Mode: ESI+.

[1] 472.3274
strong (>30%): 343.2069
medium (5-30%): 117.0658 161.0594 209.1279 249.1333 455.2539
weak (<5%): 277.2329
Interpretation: Composition C25H46NO7+; not identified further. This scan alone may not settle the call. Much of the strong signal is not assigned to this ion. RT 392 s.

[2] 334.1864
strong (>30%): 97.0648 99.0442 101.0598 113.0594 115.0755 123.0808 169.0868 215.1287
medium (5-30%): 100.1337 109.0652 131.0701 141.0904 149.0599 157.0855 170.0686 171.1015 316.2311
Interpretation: Ion formula probably C15H28NO7+. This spectrum alone may not be enough to confirm it. Estimated probability 0.81. RT 396 s.
Peaks: 215.1287 = C11H19O4+; 171.1015 = C9H15O3+; 169.0868 = C9H13O3+; 157.0855 = C8H13O3+; 149.0599 = C9H9O2+; 141.0904 = C8H13O2+; 131.0701 = C6H11O3+; 123.0808 = C8H11O+; 115.0755 = C6H11O2+; 113.0594 = C6H9O2+; 109.0652 = C7H9O+; 101.0598 = C5H9O2+; 99.0442 = C5H7O2+; 97.0648 = C6H9O+

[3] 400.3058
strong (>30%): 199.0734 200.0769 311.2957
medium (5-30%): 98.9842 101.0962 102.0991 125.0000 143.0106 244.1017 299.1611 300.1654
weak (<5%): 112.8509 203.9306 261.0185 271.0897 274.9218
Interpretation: Ion formula probably C22H42NO5+. This scan alone may not settle the call. RT 385 s.

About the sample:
Acquired on: LTQ Velos ETD
Run type: pooled QC
Method: LC-MS/MS lipidomics positive mode
Project: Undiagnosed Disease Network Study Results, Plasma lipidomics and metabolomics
